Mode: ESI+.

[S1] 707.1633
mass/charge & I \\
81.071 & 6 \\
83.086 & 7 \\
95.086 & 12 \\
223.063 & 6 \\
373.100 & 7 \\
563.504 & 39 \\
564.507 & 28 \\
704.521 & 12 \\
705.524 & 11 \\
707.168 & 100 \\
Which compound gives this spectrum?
Small ions: 95.086 C7H11+, 83.086 C6H11+, 81.071 C6H9+. tR 18.6 min.

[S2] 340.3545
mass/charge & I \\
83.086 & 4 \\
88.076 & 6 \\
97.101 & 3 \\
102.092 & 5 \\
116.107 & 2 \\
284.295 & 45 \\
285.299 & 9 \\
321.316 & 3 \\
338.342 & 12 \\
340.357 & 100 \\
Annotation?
C22H46NO+; most likely C22H45NO as [M+H]+. No structure assigned. Likely class: Fatty Acyls. tR 18.1 min.
Candidates for C22H45NO [M+H]+, with the chance of each: N-butyloctadecanamide, CCCCCCCCCCCCCCCCCC(=O)NCCCC: 0.23; something else: 0.77
Peak formulas, by exact mass: m/z 83.086 C6H11+; m/z 88.076 C4H10NO+; m/z 97.101 C7H13+; m/z 102.092 C5H12NO+; m/z 116.107 C6H14NO+; m/z 284.295 C18H38NO+ (C4H8 lost); m/z 340.357 C22H46NO+ precursor

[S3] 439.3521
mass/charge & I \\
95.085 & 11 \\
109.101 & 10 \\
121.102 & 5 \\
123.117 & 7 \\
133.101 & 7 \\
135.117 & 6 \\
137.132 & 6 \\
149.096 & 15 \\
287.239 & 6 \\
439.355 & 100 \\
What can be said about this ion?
Small ions: 135.117 C10H15+, 123.117 C9H15+, 121.102 C9H13+. tR 17.4 min.

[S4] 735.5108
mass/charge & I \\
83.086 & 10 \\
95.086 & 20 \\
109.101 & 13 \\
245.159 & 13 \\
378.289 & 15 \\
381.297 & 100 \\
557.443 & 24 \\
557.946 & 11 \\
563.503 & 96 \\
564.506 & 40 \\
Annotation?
Best ion formula, uncertain: C39H76O10P+. tR 16.2 min.
Peak formulas, by exact mass: m/z 83.086 C6H11+; m/z 95.086 C7H11+; m/z 109.101 C8H13+; m/z 381.297 C23H41O4+; m/z 563.503 C36H67O4+

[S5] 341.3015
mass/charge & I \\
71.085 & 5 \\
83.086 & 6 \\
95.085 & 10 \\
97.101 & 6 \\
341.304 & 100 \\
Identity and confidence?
Best ion formula, uncertain: C21H41O3+. A better scan would help confirm this. tR 16.0 min.
Peak formulas, by exact mass: m/z 71.085 C5H11+; m/z 83.086 C6H11+; m/z 95.085 C7H11+; m/z 97.101 C7H13+; m/z 341.304 C21H41O3+ precursor

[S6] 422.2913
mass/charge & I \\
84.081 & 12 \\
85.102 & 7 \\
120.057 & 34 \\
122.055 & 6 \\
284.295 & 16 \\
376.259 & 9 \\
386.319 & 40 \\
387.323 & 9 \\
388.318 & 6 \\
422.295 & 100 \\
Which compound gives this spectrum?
Small ions: 85.102 C6H13+, 84.081 C5H10N+. Often a marker: 84.081 (lysine or pipecolate immonium); isomers are possible. tR 18.4 min.

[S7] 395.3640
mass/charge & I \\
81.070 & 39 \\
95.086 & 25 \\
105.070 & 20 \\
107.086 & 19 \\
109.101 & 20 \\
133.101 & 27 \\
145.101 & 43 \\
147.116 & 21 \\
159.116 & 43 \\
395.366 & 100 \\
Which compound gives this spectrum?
C29H47+; most likely C29H50O2 as [M+H-2H2O]+. No structure assigned. Likely class: Steroids and steroid derivatives. tR 17.6 min.
Peak formulas, by exact mass: m/z 81.070 C6H9+; m/z 95.086 C7H11+; m/z 105.070 C8H9+; m/z 107.086 C8H11+; m/z 109.101 C8H13+; m/z 133.101 C10H13+; m/z 145.101 C11H13+; m/z 147.116 C11H15+; m/z 159.116 C12H15+; m/z 395.366 C29H47+ precursor

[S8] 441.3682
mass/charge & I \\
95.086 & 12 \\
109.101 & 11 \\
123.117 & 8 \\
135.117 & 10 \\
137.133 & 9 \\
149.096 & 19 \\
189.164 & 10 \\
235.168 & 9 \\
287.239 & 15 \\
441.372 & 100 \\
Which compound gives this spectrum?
[M+H]+ of C30H48O2; probably 11-oxo-alpha-amyrin, CC1CCC2(C)CCC3(C)C(=CC(=O)C4C5(C)CCC(O)C(C)(C)C5CCC43C)C2C1C or a near isomer. Likely class: Prenol lipids. tR 16.9 min.
Candidates for C30H48O2 [M+H]+, with the chance of each: 11-oxo-beta-amyrin, CC1(C)CCC2(C)CCC3(C)C(=CC(=O)C4C5(C)CCC(O)C(C)(C)C5CCC43C)C2C1: 0.28; 11-oxo-alpha-amyrin, CC1CCC2(C)CCC3(C)C(=CC(=O)C4C5(C)CCC(O)C(C)(C)C5CCC43C)C2C1C: 0.17; something else: 0.55
Peak formulas, by exact mass: m/z 95.086 C7H11+; m/z 109.101 C8H13+; m/z 123.117 C9H15+; m/z 135.117 C10H15+; m/z 137.133 C10H17+; m/z 149.096 C10H13O+; m/z 189.164 C14H21+; m/z 235.168 C15H23O2+; m/z 287.239 C20H31O+; m/z 441.372 C30H49O2+ precursor

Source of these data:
Sample origin: Burkholderia
Instrument: impact
Time: 48 h
Extract: ethyl acetate
Medium: LB
Data set: Burkholderia trimethoprim LB
